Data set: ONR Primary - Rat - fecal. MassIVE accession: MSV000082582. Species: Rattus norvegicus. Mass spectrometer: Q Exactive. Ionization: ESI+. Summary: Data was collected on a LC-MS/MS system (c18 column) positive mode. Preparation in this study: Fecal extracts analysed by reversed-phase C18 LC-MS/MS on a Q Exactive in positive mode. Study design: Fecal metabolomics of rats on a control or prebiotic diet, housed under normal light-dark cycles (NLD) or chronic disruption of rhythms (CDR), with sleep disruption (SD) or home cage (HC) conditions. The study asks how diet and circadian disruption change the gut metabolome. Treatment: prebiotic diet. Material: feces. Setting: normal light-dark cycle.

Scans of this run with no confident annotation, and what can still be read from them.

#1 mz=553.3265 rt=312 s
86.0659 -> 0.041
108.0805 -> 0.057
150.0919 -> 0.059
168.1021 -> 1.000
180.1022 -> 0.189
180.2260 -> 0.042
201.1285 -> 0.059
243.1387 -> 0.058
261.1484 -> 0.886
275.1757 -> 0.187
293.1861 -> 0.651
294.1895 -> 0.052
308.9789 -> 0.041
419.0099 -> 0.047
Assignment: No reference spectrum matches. Ranked ion formulas (unconfirmed): C32H45N2O6+ (score 0.47, explains 74%). By mass alone: 150.0919 C9H12NO+, 108.0805 C7H10N+.

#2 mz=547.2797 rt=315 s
108.0809 -> 0.052 C7H10N+
151.0392 -> 1.000 C8H7O3+
152.0425 -> 0.049
168.1021 -> 0.320 C9H14NO2+
180.1017 -> 0.118 C10H14NO2+
255.1017 -> 0.690 C16H15O3+
256.1053 -> 0.046
293.1857 -> 0.215 C16H25N2O3+
Assignment: Tentative composition C32H39N2O6+.

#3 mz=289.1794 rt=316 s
81.0702 -> 0.055 C6H9+
90.9767 -> 0.729
95.0860 -> 0.056 C7H11+ (C11H14O3 lost)
105.0700 -> 0.049 C8H9+ (C10H16O3 lost)
151.0758 -> 0.660 C9H11O2+ (C9H14O lost)
161.0967 -> 0.057 C11H13O+ (C7H12O2 lost)
164.1156 -> 0.041
175.1115 -> 0.069 C12H15O+ (C6H10O2 lost)
177.0913 -> 0.315 C11H13O2+ (C7H12O lost)
189.0914 -> 0.051 C12H13O2+ (C6H12O lost)
191.1068 -> 1.000 C12H15O2+ (C6H10O lost)
203.1069 -> 0.173 C13H15O2+ (C5H10O lost)
205.1224 -> 0.062 C13H17O2+ (C5H8O lost)
215.1074 -> 0.090 C14H15O2+ (C4H10O lost)
220.9353 -> 0.169
271.1682 -> 0.236
289.1794 -> 0.313 C18H25O3+ precursor
Assignment: C18H25O3+; most likely C18H24O3 as [M+H]+. No structure assigned.

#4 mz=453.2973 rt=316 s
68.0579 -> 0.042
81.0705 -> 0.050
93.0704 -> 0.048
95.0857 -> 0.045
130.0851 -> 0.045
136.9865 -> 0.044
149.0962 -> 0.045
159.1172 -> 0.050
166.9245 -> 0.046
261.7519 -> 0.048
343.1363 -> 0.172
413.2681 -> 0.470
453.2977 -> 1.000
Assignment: Composition C27H42NaO4+; not identified further. This ion alone may not settle the call.

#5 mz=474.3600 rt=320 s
80.9482 -> 0.052
82.9448 -> 0.045
95.0858 -> 0.061 C7H11+
100.0759 -> 1.000 C5H10NO+
101.0601 -> 0.054 C5H9O2+
109.1016 -> 0.080 C8H13+
118.0865 -> 0.203 C5H12NO2+
121.1017 -> 0.041 C9H13+
133.1018 -> 0.056 C10H13+
200.1274 -> 0.052 C10H18NO3+
246.9032 -> 0.047
249.9849 -> 0.041
321.2596 -> 0.045
339.2719 -> 0.065
357.7529 -> 0.042
456.3483 -> 0.468 C29H46NO3+ (H2O lost)
457.3519 -> 0.079
Assignment: [M+H-H2O]+ of C29H49NO5; a weak lead is Val-UDCA, CC(C)C(NC(=O)CCC(C)C1CCC2C3C(O)CC4CC(O)CCC4(C)C3CCC12C)C(=O)O or something close to it. Class: Steroids and steroid derivatives.

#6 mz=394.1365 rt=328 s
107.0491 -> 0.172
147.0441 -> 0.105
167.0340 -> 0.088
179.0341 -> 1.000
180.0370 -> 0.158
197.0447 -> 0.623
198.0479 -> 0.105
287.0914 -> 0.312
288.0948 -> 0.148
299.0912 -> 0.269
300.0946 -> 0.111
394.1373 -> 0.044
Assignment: [M+H]+ of C23H20O6; a weak lead is methylphelligrin A, COc1cc2c(c(O)c1Cc1ccccc1O)C(=O)CC(c1ccc(O)cc1)O2 or something close to it. Class: Diarylheptanoids. The selected precursor is its M+1 isotope peak.

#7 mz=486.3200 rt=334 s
445.2930 -> 1.000 C25H42NaO5+ (C2H3N lost)
446.2959 -> 0.118
486.3209 -> 0.054 C27H45NNaO5+ precursor
Assignment: Tentative composition C27H45NNaO5+. This ion alone may not settle the call.

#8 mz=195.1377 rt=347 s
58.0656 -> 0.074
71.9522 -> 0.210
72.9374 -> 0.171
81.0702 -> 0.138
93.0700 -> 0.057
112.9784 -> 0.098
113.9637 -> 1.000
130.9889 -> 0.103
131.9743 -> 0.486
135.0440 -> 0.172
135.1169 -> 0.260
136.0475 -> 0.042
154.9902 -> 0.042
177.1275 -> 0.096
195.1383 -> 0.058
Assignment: C12H19O2+; most likely C12H18O2 as [M+H]+. No structure assigned. Some main peaks are unassigned, so the spectrum may be mixed.
